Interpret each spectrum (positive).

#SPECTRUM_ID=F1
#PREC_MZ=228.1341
> 211.1076 100 [C10H15N2O3+ (loss of NH3)]
> 186.1852 58
> 169.0971 56 [C8H13N2O2+ (loss of C2H5NO)]
> 141.1022 49 [C7H13N2O+ (loss of C3H5NO2)]
> 113.0349 25 [C4H5N2O2+ (loss of C6H13NO)]
> 113.1076 24 [C6H13N2+ (loss of C4H5NO3)]
> 85.0402 21 [C3H5N2O+ (loss of C7H13NO2)]
> 183.0886 20 [C9H13NO3+•]
> 210.0952 16
> 70.0650 15 [C4H8N+ (loss of C6H10N2O3)]
> 167.0688 15 [C7H9N3O2+•]
> 95.0860 10 [C7H11+ (loss of C3H7N3O3)]
> 182.0999 10
> 184.0952 9
> 71.0684 7
> 86.0970 6 [C5H12N+ (loss of C5H6N2O3)]
> 182.0817 5 [C9H12NO3+ (loss of CH6N2)]
> 151.1482 4
> 109.1015 4 [C8H13+ (loss of C2H5N3O3)]
> 84.0814 4 [C5H10N+ (loss of C5H8N2O3)]
> 107.0607 4 [C6H7N2+ (loss of C4H11NO3)]
> 84.0450 4
C10H18N3O3+; most likely C10H17N3O3 as [M+H]+. No structure assigned. Estimated probability 0.90. RT 7.1 min.

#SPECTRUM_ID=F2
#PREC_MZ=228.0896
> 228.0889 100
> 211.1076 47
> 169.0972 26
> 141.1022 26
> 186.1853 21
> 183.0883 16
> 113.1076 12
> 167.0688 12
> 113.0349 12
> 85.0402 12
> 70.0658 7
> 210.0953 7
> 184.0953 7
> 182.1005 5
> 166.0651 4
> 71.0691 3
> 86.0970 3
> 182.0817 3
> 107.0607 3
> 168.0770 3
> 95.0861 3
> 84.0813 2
Tentative composition C7H18NO5S+. Another ion of the same compound would help confirm this. Much of the strong signal is not assigned to this ion. RT 7.2 min.

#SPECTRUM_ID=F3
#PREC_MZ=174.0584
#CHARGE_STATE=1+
> 119.0363 100
> 118.0324 84 [C4H8NOS+ (loss of C3H4O)]
> 90.0378 81 [C3H8NS+ (loss of C4H4O2)]
> 91.0413 51 [C6H5N+•]
> 148.1121 34
> 158.0965 16
> 70.0659 14 [C4H8N+ (loss of C3H4O2S)]
> 129.0569 11
> 94.0656 9 [C6H8N+ (loss of CH4O2S)]
> 91.0364 8
> 72.0814 7 [C4H10N+ (loss of C3H2O2S)]
> 116.0710 6 [C5H10NO2+ (loss of C2H2S)]
> 133.0515 4
> 160.0520 4
> 130.0654 4
> 105.0568 3
> 157.0766 3
> 143.0728 3
> 160.0998 3
> 73.0112 3
> 129.1026 2
> 147.0917 2
Tentative composition C7H12NO2S+. Estimated probability 0.58. RT 7.4 min.
Possible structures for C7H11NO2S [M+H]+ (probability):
  Thiolactone B4, CCC(=O)NC1CCSC1=O: 38%
  none of these: 62%

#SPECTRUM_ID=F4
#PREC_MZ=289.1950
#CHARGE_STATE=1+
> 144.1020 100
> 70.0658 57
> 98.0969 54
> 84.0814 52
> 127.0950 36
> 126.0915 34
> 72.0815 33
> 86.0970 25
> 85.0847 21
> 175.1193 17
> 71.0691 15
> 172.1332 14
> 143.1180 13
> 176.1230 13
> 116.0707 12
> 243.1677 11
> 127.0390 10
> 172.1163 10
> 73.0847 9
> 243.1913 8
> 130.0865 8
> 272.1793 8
Tentative composition C13H26N3O4+. What was isolated is the M+1 isotope of that ion. Estimated probability 0.59. RT 7.4 min.

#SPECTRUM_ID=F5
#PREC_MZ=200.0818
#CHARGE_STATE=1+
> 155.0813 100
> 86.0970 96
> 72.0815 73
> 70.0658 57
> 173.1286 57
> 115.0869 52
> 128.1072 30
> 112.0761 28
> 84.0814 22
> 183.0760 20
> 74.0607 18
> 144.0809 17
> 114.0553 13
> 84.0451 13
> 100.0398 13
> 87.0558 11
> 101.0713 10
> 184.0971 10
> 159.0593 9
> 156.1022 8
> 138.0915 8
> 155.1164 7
Low-mass fragments fit 144.0809 C10H10N+, 84.0814 C5H10N+. Commonly read as 84.0814 (lysine or pipecolate immonium), though other structures fit. Formula: undetermined. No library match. RT 7.5 min.

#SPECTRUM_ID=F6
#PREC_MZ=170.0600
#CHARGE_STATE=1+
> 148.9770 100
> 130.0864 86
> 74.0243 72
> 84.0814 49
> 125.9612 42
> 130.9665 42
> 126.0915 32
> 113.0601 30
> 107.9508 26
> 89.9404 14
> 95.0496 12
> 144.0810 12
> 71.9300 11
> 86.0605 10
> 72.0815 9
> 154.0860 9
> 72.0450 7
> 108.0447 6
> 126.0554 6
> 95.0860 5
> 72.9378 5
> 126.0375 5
Tentative composition C11H8NO+. Possibly formed in the source. Much of the strong signal is not assigned to this ion. RT 7.6 min.

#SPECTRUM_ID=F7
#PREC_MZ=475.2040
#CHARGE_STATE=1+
> 86.0971 100 [C5H12N+]
> 138.0550 99 [C7H8NO2+]
> 70.0659 77 [C4H8N+]
> 139.0586 52
> 72.0815 51 [C4H10N+]
> 330.1384 36
> 302.1426 35
> 102.0555 34 [C4H8NO2+]
> 144.0658 34 [C6H10NO3+]
> 116.0711 32 [C5H10NO2+]
> 186.0764 25 [C8H12NO4+]
> 84.0450 23 [C4H6NO+]
> 301.1392 21 [C13H21N2O6+ (loss of C6H10N2O4)]
> 168.0658 21 [C8H10NO3+]
> 126.0554 20 [C6H8NO2+]
> 84.0815 19 [C5H10N+]
> 87.1003 18
> 145.0692 17
> 213.1233 16 [C10H17N2O3+]
> 110.0721 15 [C5H8N3+]
> 120.0809 14 [C8H10N+]
> 201.1230 13 [C9H17N2O3+]
[M+H-H2O]+ of C19H32N4O11; a weak lead is (NAM)-Aq, CC(=O)NC1C(O)OC(CO)C(O)C1OC(C)C(=O)NC(C)C(=O)NC(CCC(=O)O)C(N)=O or something close to it. Estimated probability 0.58. RT 7.7 min.
Possible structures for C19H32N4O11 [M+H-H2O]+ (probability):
  (NAM)-Aq, CC(=O)NC1C(O)OC(CO)C(O)C1OC(C)C(=O)NC(C)C(=O)NC(CCC(=O)O)C(N)=O: 58%
  none of these: 42%

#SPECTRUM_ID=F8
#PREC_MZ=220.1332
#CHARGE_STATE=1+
> 134.0601 100 [C8H8NO+ (loss of C5H10O)]
> 160.0393 37
> 176.0706 30 [C10H10NO2+ (loss of C3H8)]
> 130.0652 14 [C9H8N+ (loss of C4H10O2)]
> 204.0653 13
> 174.1276 13 [C12H16N+ (loss of CH2O2)]
> 132.0445 11 [C8H6NO+ (loss of C5H12O)]
> 148.0756 9 [C9H10NO+ (loss of C4H8O)]
> 174.0549 7
> 204.1385 7
> 158.0600 7 [C10H8NO+ (loss of C3H10O)]
> 163.0752 6 [C10H11O2+ (loss of C3H7N)]
> 146.0599 5 [C9H8NO+ (loss of C4H10O)]
> 162.0545 4
> 106.0657 3
> 120.0812 3
> 170.0602 3
> 120.0447 3
> 70.0658 3
> 176.1041 2
> 83.0861 2
> 204.1003 2
C13H18NO2+; most likely C13H17NO2 as [M+H]+. No structure assigned. Estimated probability 0.84. RT 7.7 min.

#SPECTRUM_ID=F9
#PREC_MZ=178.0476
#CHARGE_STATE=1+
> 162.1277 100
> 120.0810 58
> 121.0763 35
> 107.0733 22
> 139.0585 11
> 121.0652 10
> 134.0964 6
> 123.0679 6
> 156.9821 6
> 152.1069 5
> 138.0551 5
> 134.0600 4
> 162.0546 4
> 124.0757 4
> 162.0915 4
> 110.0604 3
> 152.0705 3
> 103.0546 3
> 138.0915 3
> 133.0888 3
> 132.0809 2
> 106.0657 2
Composition C7H9NNaO3+; not identified further. Another ion of the same compound would help confirm this. Much of the strong signal is not assigned to this ion. RT 7.8 min.

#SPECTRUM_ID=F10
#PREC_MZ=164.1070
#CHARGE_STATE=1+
> 164.1076 100 [C10H14NO+ precursor]
> 126.0552 19
> 109.0526 14 [C6H7NO+•]
> 146.0602 11
> 122.0602 9 [C7H8NO+ (loss of C3H6)]
> 108.0449 9 [C6H6NO+ (loss of C4H8)]
> 121.0286 5
> 136.0761 3 [C8H10NO+ (loss of C2H4)]
> 135.1042 3 [C9H13N+•]
> 135.0679 2 [C8H9NO+•]
> 105.0703 2 [C8H9+ (loss of C2H5NO)]
> 118.0654 2 [C8H8N+ (loss of C2H6O)]
> 80.0502 2 [C5H6N+ (loss of C5H8O)]
> 149.1204 1
> 134.0601 1 [C8H8NO+ (loss of C2H6)]
> 96.0564 1
> 123.0444 1
> 136.0619 1
> 120.0450 1 [C7H6NO+ (loss of C3H8)]
> 80.0582 1
> 147.0668 1
> 79.0550 1 [C6H7+ (loss of C4H7NO)]
Tentative composition C10H14NO+. Estimated probability 0.87. RT 7.8 min.

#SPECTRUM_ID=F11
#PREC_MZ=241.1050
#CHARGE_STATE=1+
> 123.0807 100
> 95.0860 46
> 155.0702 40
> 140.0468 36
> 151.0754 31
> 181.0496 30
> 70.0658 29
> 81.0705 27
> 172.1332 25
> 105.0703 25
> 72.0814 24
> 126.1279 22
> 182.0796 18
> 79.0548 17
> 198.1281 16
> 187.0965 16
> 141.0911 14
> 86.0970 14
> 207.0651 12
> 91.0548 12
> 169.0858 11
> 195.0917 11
Low-mass fragments fit 155.0702 C8H11O3+, 141.0911 C8H13O2+, 105.0703 C8H9+, 95.0860 C7H11+, 91.0548 C7H7+, 86.0970 C5H12N+, 81.0705 C6H9+, 79.0548 C6H7+. Formula: undetermined. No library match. RT 8.0 min.

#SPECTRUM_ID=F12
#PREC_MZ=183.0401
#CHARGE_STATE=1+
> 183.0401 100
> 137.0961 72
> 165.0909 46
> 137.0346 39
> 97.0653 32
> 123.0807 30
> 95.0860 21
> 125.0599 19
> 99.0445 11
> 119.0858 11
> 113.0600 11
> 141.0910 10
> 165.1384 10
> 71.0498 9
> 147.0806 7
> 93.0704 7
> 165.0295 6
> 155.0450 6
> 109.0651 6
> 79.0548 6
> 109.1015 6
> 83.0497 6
Tentative composition C7H7N2O4+. RT 8.0 min.

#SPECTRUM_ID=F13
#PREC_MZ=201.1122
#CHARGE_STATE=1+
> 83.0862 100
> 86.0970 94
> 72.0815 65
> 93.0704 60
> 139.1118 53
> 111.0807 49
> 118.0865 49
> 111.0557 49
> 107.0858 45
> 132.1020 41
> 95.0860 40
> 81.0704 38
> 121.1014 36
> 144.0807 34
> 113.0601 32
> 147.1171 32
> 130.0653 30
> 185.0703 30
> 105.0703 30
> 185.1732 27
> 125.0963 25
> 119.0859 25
Low-mass fragments fit 147.1171 C11H15+, 144.0807 C10H10N+, 139.1118 C9H15O+, 132.1020 C6H14NO2+, 130.0653 C9H8N+, 125.0963 C8H13O+, 121.1014 C9H13+, 113.0601 C6H9O2+, 111.0807 C7H11O+, 107.0858 C8H11+, 95.0860 C7H11+, 93.0704 C7H9+, 81.0704 C6H9+. Commonly read as 130.0653 (indole methylene), though other structures fit. Formula: undetermined. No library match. RT 8.0 min.

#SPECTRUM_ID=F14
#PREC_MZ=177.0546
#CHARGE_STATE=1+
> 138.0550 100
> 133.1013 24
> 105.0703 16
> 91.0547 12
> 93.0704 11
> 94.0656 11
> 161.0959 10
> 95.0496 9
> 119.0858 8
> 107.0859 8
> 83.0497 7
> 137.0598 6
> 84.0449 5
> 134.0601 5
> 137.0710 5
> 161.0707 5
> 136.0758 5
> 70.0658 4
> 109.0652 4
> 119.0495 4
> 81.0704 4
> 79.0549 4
C10H9O3+; most likely C10H8O3 as [M+H]+. No structure assigned. Much of the strong signal is not assigned to this ion. RT 8.1 min.

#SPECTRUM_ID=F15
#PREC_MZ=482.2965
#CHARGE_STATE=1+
> 70.0658 100 [C4H8N+]
> 183.1491 24 [C10H19N2O+]
> 215.1394 23 [C10H19N2O3+]
> 211.1442 21 [C11H19N2O2+]
> 169.1337 19 [C9H17N2O+]
> 116.0711 18 [C5H10NO2+]
> 110.0716 17 [C5H8N3+]
> 86.0970 16 [C5H12N+]
> 197.1289 15 [C10H17N2O2+]
> 127.0870 15 [C6H11N2O+]
> 155.0817 14 [C7H11N2O2+]
> 482.2908 12
> 84.0813 11 [C5H10N+]
> 72.0817 11 [C4H10N+]
> 254.1497 9 [C12H20N3O3+]
> 268.1664 8 [C13H22N3O3+]
> 326.2089 8
> 184.1703 7 [C11H22NO+]
> 339.2407 7
> 180.0777 7 [C8H10N3O2+]
> 229.1551 6 [C11H21N2O3+]
> 312.1923 6 [C15H26N3O4+ (loss of C8H14N2O2)]
C23H40N5O6+; most likely C23H39N5O6 as [M+H]+. No structure assigned. A better scan would help confirm this. Estimated probability 0.87. RT 8.1 min.

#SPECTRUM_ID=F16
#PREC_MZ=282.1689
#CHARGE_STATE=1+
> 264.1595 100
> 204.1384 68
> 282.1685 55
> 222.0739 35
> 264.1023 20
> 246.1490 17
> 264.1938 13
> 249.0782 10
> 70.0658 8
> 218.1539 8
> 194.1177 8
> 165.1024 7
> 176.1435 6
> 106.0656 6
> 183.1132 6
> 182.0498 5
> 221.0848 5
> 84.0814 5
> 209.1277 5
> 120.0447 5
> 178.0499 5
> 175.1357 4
Mass differences fit H2O to 264.1595, 2 H2O to 246.1490. Low-mass fragments fit 106.0656 C7H8N+, 84.0814 C5H10N+. Formula: undetermined. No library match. RT 8.1 min.

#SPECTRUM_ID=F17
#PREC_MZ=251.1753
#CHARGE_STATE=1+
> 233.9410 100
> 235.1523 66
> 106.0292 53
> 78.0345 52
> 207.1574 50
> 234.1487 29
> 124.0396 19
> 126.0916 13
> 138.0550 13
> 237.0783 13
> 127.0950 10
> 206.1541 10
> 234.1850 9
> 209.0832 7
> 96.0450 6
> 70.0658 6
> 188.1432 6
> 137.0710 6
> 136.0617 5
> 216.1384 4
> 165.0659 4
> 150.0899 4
Tentative composition C14H23N2O2+. Much of the strong signal is not assigned to this ion. RT 8.1 min.

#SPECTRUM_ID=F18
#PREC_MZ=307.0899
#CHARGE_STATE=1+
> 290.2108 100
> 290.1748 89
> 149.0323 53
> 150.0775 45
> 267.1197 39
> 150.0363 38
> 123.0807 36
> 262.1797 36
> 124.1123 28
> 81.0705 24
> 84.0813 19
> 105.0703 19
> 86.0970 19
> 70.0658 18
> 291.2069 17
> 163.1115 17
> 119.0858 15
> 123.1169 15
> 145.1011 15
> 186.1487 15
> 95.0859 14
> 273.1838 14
Tentative composition C12H16N2NaO6+. Another ion of the same compound would help confirm this. RT 8.3 min.

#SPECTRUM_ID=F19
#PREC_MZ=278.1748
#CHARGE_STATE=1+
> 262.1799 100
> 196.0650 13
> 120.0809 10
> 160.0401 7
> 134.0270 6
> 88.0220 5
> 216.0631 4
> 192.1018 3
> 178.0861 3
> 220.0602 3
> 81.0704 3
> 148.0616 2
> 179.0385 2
C16H24NO3+; most likely C16H23NO3 as [M+H]+. No structure assigned. RT 8.3 min.

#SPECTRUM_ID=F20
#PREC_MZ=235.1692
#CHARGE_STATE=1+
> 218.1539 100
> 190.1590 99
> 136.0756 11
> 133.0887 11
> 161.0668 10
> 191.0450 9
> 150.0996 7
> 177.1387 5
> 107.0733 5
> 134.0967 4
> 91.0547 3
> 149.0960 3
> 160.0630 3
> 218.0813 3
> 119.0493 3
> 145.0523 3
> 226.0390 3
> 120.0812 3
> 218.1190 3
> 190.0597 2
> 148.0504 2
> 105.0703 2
Tentative composition C15H23O2+. Much of the strong signal is not assigned to this ion. RT 8.4 min.

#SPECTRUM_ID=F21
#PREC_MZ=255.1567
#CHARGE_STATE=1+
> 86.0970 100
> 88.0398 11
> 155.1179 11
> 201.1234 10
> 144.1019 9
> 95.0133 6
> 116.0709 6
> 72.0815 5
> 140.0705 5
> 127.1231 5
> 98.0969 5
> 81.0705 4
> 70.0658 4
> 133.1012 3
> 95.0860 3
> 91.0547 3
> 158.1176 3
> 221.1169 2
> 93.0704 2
Low-mass fragments fit 127.1231 C7H15N2+, 86.0970 C5H12N+. Commonly read as 86.0970 (leucine or isoleucine immonium), though other structures fit. Formula: undetermined. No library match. RT 8.5 min.

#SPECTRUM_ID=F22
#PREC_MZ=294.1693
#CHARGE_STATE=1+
> 276.1595 100 [C16H22NO3+ (loss of H2O)]
> 276.1958 67
> 294.1700 60 [C16H24NO4+ precursor]
> 234.0759 21
> 206.0812 11 [C11H12NO3+ (loss of C5H12O)]
> 160.0756 10 [C10H10NO+ (loss of C6H14O3)]
> 258.1855 9
> 136.0619 8
> 188.0707 8
> 258.1493 6 [C16H20NO2+ (loss of 2 H2O)]
> 84.0814 6 [C5H10N+]
> 190.1224 6 [C12H16NO+ (loss of C4H8O3)]
> 144.0807 6 [C10H10N+ (loss of C6H14O4)]
> 162.0548 6 [C9H8NO2+ (loss of C7H16O2)]
> 122.0602 6 [C7H8NO+ (loss of C9H16O3)]
> 248.2012 6
> 118.0654 5 [C8H8N+ (loss of C8H16O4)]
> 165.1149 5
> 234.1485 4 [C14H20NO2+ (loss of C2H4O2)]
> 86.0970 4 [C5H12N+]
> 207.0890 4
> 230.1538 4
Tentative composition C16H24NO4+. Estimated probability 0.57. RT 8.6 min.

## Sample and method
Source: Streptomyces scabies
Mass spectrometer: Q Exactive
Genotype: knockout
Extract: methanol
Medium: OBA
Dataset: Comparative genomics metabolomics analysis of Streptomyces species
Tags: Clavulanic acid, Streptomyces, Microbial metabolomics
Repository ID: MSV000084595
